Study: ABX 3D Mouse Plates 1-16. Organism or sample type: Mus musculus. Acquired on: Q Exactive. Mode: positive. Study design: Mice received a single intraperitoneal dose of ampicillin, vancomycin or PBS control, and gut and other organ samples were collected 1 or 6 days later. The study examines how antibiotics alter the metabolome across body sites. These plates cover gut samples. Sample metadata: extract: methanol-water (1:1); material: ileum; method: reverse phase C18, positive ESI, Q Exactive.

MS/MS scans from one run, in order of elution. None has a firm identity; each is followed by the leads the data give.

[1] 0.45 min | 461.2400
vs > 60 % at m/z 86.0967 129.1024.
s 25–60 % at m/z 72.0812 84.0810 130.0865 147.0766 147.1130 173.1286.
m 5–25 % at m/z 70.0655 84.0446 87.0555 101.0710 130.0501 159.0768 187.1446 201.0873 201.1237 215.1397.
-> Low-mass fragments fit 159.0768 C6H11N2O3+, 147.1130 C6H15N2O2+, 147.0766 C5H11N2O3+, 130.0865 C6H12NO2+, 130.0501 C5H8NO3+, 129.1024 C6H13N2O+, 101.0710 C4H9N2O+, 87.0555 C3H7N2O+, 86.0967 C5H12N+, 84.0810 C5H10N+, 84.0446 C4H6NO+, 72.0812 C4H10N+, 70.0655 C4H8N+. Possible markers: 86.0967 (leucine or isoleucine immonium), 84.0810 (lysine or pipecolate immonium), 84.0446 (glutamate or glutamine fragment). Ranked ion formulas (unconfirmed): C23H33N4O6+ (score 0.36, explains 100%). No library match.

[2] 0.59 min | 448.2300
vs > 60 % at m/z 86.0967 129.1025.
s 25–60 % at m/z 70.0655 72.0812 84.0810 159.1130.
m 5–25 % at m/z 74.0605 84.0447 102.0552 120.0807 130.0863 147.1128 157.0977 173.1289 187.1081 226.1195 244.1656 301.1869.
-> Low-mass fragments fit 173.1289 C8H17N2O2+, 159.1130 C7H15N2O2+, 157.0977 C7H13N2O2+, 147.1128 C6H15N2O2+, 129.1025 C6H13N2O+, 120.0807 C8H10N+, 102.0552 C4H8NO2+, 86.0967 C5H12N+, 84.0810 C5H10N+, 84.0447 C4H6NO+, 74.0605 C3H8NO+, 72.0812 C4H10N+, 70.0655 C4H8N+. Possible markers: 86.0967 (leucine or isoleucine immonium), 84.0810 (lysine or pipecolate immonium), 70.0655 (proline immonium). No confident formula. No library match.

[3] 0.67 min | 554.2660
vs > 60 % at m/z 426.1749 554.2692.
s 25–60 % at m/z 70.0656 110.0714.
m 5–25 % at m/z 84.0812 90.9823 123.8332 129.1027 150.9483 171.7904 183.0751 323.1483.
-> Low-mass fragments fit 129.1027 C6H13N2O+, 110.0714 C5H8N3+, 84.0812 C5H10N+, 70.0656 C4H8N+. Possible markers: 110.0714 (histidine immonium), 84.0812 (lysine or pipecolate immonium), 70.0656 (proline immonium). No confident formula. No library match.

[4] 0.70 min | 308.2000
vs > 60 % at m/z 308.1972 [precursor].
s 25–60 % at m/z 70.0656 [C4H8N+] 84.0811 [C5H10N+] 86.0967 [C5H12N+].
m 5–25 % at m/z 72.0813 [C4H10N+] 84.0446 [C4H6NO+] 102.0917 [C5H12NO+] 110.0716 [C5H8N3+] 120.0809 [C8H10N+] 129.1028 [C6H13N2O+] 130.0864 [C6H12NO2+] 137.1076 [C8H13N2+] 147.1132 [C6H15N2O2+] 221.1656 [C13H21N2O+] 264.2075 [C15H26N3O+] 266.1866 [C14H24N3O2+].
w ≤ 5 % at m/z 74.0604 [C3H8NO+] 175.1194.
-> C16H26N3O3+; most likely C16H25N3O3 as [M+H]+. No structure assigned.

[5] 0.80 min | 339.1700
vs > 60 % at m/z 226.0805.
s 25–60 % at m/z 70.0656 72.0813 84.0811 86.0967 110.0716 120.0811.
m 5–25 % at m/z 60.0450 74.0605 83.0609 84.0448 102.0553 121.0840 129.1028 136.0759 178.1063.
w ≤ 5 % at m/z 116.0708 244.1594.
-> Low-mass fragments fit 136.0759 C8H10NO+, 129.1028 C6H13N2O+, 120.0811 C8H10N+, 110.0716 C5H8N3+, 102.0553 C4H8NO2+, 86.0967 C5H12N+, 84.0811 C5H10N+, 84.0448 C4H6NO+, 83.0609 C4H7N2+, 74.0605 C3H8NO+, 72.0813 C4H10N+, 70.0656 C4H8N+, 60.0450 C2H6NO+. Possible markers: 120.0811 (phenylalanine immonium), 110.0716 (histidine immonium), 86.0967 (leucine or isoleucine immonium). No confident formula. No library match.

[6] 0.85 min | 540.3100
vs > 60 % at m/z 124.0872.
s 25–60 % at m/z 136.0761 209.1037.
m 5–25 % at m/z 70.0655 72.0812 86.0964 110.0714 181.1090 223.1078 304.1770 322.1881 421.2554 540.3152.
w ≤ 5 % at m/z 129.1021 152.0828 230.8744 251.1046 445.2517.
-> Low-mass fragments fit 136.0761 C8H10NO+, 124.0872 C6H10N3+, 110.0714 C5H8N3+, 86.0964 C5H12N+, 72.0812 C4H10N+, 70.0655 C4H8N+. Possible markers: 136.0761 (tyrosine immonium), 110.0714 (histidine immonium). No confident formula. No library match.

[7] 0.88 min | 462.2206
vs > 60 % at m/z 86.0967 [C5H12N+] 129.1023 [C6H13N2O+].
s 25–60 % at m/z 70.0656 [C4H8N+] 72.0811 [C4H10N+] 84.0448 [C4H6NO+] 84.0809 [C5H10N+] 102.0552 [C4H8NO2+] 130.0869 [C6H12NO2+] 147.1135 [C6H15N2O2+] 159.0769 [C6H11N2O3+] 462.2238 [precursor].
m 5–25 % at m/z 74.0606 [C3H8NO+] 110.0715 [C5H8N3+] 187.0719 [C7H11N2O4+] 197.1293 [C10H17N2O2+] 231.0988 [C9H15N2O5+] 243.1353 [C11H19N2O4+] 258.1461 [C11H20N3O4+].
-> Tentative composition C18H32N5O9+. A better scan would help confirm this.

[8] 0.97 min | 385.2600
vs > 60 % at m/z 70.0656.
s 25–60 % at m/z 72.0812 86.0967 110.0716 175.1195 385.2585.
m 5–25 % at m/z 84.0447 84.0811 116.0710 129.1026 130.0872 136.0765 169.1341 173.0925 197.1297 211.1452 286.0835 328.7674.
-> Low-mass fragments fit 173.0925 C7H13N2O3+, 169.1341 C9H17N2O+, 136.0765 C8H10NO+, 130.0872 C6H12NO2+, 129.1026 C6H13N2O+, 116.0710 C5H10NO2+, 110.0716 C5H8N3+, 86.0967 C5H12N+, 84.0811 C5H10N+, 84.0447 C4H6NO+, 72.0812 C4H10N+, 70.0656 C4H8N+. Possible markers: 110.0716 (histidine immonium), 86.0967 (leucine or isoleucine immonium), 84.0811 (lysine or pipecolate immonium). Ranked ion formulas (unconfirmed): C22H33N4O2+ (score 0.33, explains 91%). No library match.

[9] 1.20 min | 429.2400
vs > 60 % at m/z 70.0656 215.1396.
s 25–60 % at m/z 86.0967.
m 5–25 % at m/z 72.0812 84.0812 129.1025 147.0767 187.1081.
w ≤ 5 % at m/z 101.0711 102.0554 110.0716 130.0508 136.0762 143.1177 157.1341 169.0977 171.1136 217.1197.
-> Low-mass fragments fit 147.0767 C5H11N2O3+, 129.1025 C6H13N2O+, 86.0967 C5H12N+, 84.0812 C5H10N+, 72.0812 C4H10N+, 70.0656 C4H8N+. Possible markers: 86.0967 (leucine or isoleucine immonium), 84.0812 (lysine or pipecolate immonium), 70.0656 (proline immonium). Ranked ion formulas (unconfirmed): C24H33N2O5+ (score 0.24, explains 92%). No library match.

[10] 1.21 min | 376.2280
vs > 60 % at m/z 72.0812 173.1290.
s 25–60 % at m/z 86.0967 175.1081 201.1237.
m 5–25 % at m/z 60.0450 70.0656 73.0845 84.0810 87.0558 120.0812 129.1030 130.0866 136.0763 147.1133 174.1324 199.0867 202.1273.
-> Tentative composition C16H31N4O6+. The selected precursor is its M+1 isotope peak.

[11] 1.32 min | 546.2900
vs > 60 % at m/z 229.0939 [C8H13N4O4+].
s 25–60 % at m/z 70.0657 [C4H8N+] 72.0812 [C4H10N+] 86.0969 [C5H12N+] 184.0721 [C7H10N3O3+] 212.0666 [C8H10N3O4+] 328.1614.
m 5–25 % at m/z 74.0606 [C3H8NO+] 84.0810 [C5H10N+] 87.0555 [C3H7N2O+] 110.0715 [C5H8N3+] 185.1651 [C10H21N2O+] 195.0391 [C6H5N5O3+•] 217.1191 [C9H17N2O4+].
w ≤ 5 % at m/z 52.0152 201.0957.
-> C22H40N7O9+; most likely C22H39N7O9 as [M+H]+. No structure assigned.

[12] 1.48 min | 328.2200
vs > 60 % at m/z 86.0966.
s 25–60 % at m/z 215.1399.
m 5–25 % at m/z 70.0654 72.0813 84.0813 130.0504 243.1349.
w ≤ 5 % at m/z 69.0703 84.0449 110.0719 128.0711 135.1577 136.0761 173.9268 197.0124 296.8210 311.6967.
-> Low-mass fragments fit 86.0966 C5H12N+, 84.0813 C5H10N+, 72.0813 C4H10N+, 70.0654 C4H8N+. Possible markers: 86.0966 (leucine or isoleucine immonium). No confident formula. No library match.

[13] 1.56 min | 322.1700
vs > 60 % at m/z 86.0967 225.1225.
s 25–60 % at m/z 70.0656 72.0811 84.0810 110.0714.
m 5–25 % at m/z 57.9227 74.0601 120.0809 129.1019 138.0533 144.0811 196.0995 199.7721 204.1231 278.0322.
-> Low-mass fragments fit 144.0811 C10H10N+, 120.0809 C8H10N+, 110.0714 C5H8N3+, 86.0967 C5H12N+, 84.0810 C5H10N+, 74.0601 C3H8NO+, 72.0811 C4H10N+, 70.0656 C4H8N+. Possible markers: 110.0714 (histidine immonium), 86.0967 (leucine or isoleucine immonium), 84.0810 (lysine or pipecolate immonium). No confident formula. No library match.

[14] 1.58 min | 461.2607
vs > 60 % at m/z 86.0967 [C5H12N+].
s 25–60 % at m/z 72.0814 [C4H10N+].
m 5–25 % at m/z 70.0656 [C4H8N+] 84.0447 [C4H6NO+] 84.0810 [C5H10N+] 102.0555 [C4H8NO2+] 110.0716 [C5H8N3+] 129.1026 [C6H13N2O+] 147.1134 [C6H15N2O2+] 162.0556 [C9H8NO2+] 173.0930 [C7H13N2O3+] 173.1293 [C8H17N2O2+] 187.1437 [C9H19N2O2+] 199.1815 [C11H23N2O+] 215.1397 [C10H19N2O3+] 217.0824 [C8H13N2O5+] 359.4020 365.7214.
-> C20H37N4O8+; most likely C20H36N4O8 as [M+H]+. No structure assigned.

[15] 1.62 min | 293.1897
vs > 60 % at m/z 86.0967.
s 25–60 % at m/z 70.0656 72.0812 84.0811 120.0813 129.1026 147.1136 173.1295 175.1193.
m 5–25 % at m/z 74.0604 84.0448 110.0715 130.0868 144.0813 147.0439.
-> Low-mass fragments fit 147.1136 C6H15N2O2+, 130.0868 C6H12NO2+, 129.1026 C6H13N2O+, 86.0967 C5H12N+, 84.0811 C5H10N+, 84.0448 C4H6NO+, 74.0604 C3H8NO+, 72.0812 C4H10N+, 70.0656 C4H8N+. Possible markers: 86.0967 (leucine or isoleucine immonium), 84.0811 (lysine or pipecolate immonium), 70.0656 (proline immonium). Ranked ion formulas (unconfirmed): C13H29N2O3S+ (score 0.15, explains 89%). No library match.

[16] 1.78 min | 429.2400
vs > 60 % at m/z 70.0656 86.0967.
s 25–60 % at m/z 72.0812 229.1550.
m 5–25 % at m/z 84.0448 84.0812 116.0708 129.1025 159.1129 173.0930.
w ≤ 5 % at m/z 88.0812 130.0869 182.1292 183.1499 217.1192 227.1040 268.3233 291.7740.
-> Low-mass fragments fit 129.1025 C6H13N2O+, 116.0708 C5H10NO2+, 86.0967 C5H12N+, 84.0812 C5H10N+, 84.0448 C4H6NO+, 72.0812 C4H10N+, 70.0656 C4H8N+. Possible markers: 86.0967 (leucine or isoleucine immonium), 84.0812 (lysine or pipecolate immonium), 70.0656 (proline immonium). Ranked ion formulas (unconfirmed): C24H33N2O5+ (score 0.20, explains 85%). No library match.

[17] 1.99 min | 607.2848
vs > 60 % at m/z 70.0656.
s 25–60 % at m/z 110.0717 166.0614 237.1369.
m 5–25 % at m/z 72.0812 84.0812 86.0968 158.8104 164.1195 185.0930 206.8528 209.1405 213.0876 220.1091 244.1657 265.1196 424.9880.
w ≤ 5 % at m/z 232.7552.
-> Low-mass fragments fit 110.0717 C5H8N3+, 86.0968 C5H12N+, 84.0812 C5H10N+, 72.0812 C4H10N+, 70.0656 C4H8N+. Possible markers: 110.0717 (histidine immonium), 70.0656 (proline immonium). No confident formula. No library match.

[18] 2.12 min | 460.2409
vs > 60 % at m/z 70.0656 [C4H8N+] 72.0812 [C4H10N+] 86.0966 [C5H12N+].
s 25–60 % at m/z 258.1451 [C11H20N3O4+].
m 5–25 % at m/z 74.0604 [C3H8NO+] 84.0808 [C5H10N+] 129.1025 [C6H13N2O+] 143.1179 [C7H15N2O+] 147.1135 [C6H15N2O2+] 157.0978 [C7H13N2O2+] 157.1342 [C8H17N2O+] 159.0769 [C6H11N2O3+] 173.1285 [C8H17N2O2+] 185.1651 [C10H21N2O+] 201.1233 [C9H17N2O3+] 203.1398 [C9H19N2O3+] 213.1243 [C10H17N2O3+] 316.1878 [C14H26N3O5+].
-> C19H34N5O8+; most likely C19H33N5O8 as [M+H]+. No structure assigned. A better scan would help confirm this.

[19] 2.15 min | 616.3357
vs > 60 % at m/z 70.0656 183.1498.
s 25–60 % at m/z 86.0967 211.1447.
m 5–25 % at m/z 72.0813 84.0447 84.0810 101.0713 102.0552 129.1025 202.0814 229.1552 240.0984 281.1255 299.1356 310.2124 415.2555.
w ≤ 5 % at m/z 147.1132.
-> Low-mass fragments fit 129.1025 C6H13N2O+, 102.0552 C4H8NO2+, 101.0713 C4H9N2O+, 86.0967 C5H12N+, 84.0810 C5H10N+, 84.0447 C4H6NO+, 72.0813 C4H10N+, 70.0656 C4H8N+. Possible markers: 86.0967 (leucine or isoleucine immonium), 84.0810 (lysine or pipecolate immonium), 70.0656 (proline immonium). No confident formula. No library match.

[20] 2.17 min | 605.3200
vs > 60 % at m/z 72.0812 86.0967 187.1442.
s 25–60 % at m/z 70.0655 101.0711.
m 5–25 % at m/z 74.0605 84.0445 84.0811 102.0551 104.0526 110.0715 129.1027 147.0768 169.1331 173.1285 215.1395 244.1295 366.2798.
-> Low-mass fragments fit 147.0768 C5H11N2O3+, 129.1027 C6H13N2O+, 110.0715 C5H8N3+, 102.0551 C4H8NO2+, 101.0711 C4H9N2O+, 86.0967 C5H12N+, 84.0811 C5H10N+, 84.0445 C4H6NO+, 74.0605 C3H8NO+, 72.0812 C4H10N+, 70.0655 C4H8N+. Possible markers: 110.0715 (histidine immonium), 86.0967 (leucine or isoleucine immonium), 84.0811 (lysine or pipecolate immonium). No confident formula. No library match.

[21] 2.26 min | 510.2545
vs > 60 % at m/z 70.0656 [C4H8N+] 86.0967 [C5H12N+].
s 25–60 % at m/z 72.0812 [C4H10N+] 84.0811 [C5H10N+] 110.0714 [C5H8N3+].
m 5–25 % at m/z 60.0449 [C2H6NO+] 84.0446 [C4H6NO+] 87.0555 [C3H7N2O+] 104.0530 115.0505 [C4H7N2O2+] 129.1025 [C6H13N2O+] 136.0756 [C8H10NO+] 150.0591 157.0614 [C6H9N2O3+] 256.0909 [C8H15N3NaO5+] 300.1182 [C10H19N3NaO6+] 369.1749 [C14H26N4NaO6+] 413.2001 [C16H30N4NaO7+].
-> Tentative composition C21H37N5NaO8+. This ion alone may not settle the call.

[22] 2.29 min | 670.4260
vs > 60 % at m/z 70.0655 [C4H8N+] 86.0966 [C5H12N+].
s 25–60 % at m/z 120.0809 [C8H10N+] 157.1342 [C8H17N2O+] 185.1289 [C9H17N2O2+].
m 5–25 % at m/z 72.0812 [C4H10N+] 84.0448 [C4H6NO+] 84.0812 [C5H10N+] 102.0554 [C4H8NO2+] 110.0715 [C5H8N3+] 129.1027 [C6H13N2O+] 175.1196 [C6H15N4O2+] 185.0925 [C8H13N2O3+] 216.0994 [C9H10N7+] 245.1142 249.1249 [C13H17N2O3+] 255.1458 [C11H19N4O3+] 670.4247 [precursor].
-> Tentative composition C30H56N9O8+. A better scan would help confirm this.

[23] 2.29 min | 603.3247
vs > 60 % at m/z 70.0655 [C4H8N+] 86.0966 [C5H12N+] 603.3244 [precursor].
s 25–60 % at m/z 72.0811 [C4H10N+] 84.0809 [C5H10N+] 129.1023 [C6H13N2O+] 419.2038 486.2788.
m 5–25 % at m/z 74.0604 [C3H8NO+] 84.0448 [C4H6NO+] 101.0713 [C4H9N2O+] 102.0555 [C4H8NO2+] 110.0716 [C5H8N3+] 201.1234 [C9H17N2O3+] 217.0828 229.1189 [C10H17N2O4+] 373.1978 532.2844 [C23H39N7NaO6+].
-> C26H44N8NaO7+; most likely C26H44N8O7 as [M+Na]+. No structure assigned. Likely class: Polypeptides. This ion alone may not settle the call.

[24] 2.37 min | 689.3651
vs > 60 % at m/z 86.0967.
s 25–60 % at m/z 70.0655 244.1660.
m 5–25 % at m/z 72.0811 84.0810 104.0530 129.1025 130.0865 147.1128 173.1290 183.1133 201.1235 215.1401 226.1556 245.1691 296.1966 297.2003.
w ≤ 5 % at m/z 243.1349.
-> Low-mass fragments fit 173.1290 C8H17N2O2+, 147.1128 C6H15N2O2+, 130.0865 C6H12NO2+, 129.1025 C6H13N2O+, 86.0967 C5H12N+, 84.0810 C5H10N+, 72.0811 C4H10N+, 70.0655 C4H8N+. Possible markers: 86.0967 (leucine or isoleucine immonium), 70.0655 (proline immonium). No confident formula. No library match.

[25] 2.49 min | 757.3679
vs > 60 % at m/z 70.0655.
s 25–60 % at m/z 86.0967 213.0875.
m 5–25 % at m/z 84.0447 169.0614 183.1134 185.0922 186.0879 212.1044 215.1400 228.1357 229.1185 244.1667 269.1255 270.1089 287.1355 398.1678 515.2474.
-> Low-mass fragments fit 169.0614 C7H9N2O3+, 86.0967 C5H12N+, 84.0447 C4H6NO+, 70.0655 C4H8N+. Possible markers: 86.0967 (leucine or isoleucine immonium), 70.0655 (proline immonium). No confident formula. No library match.
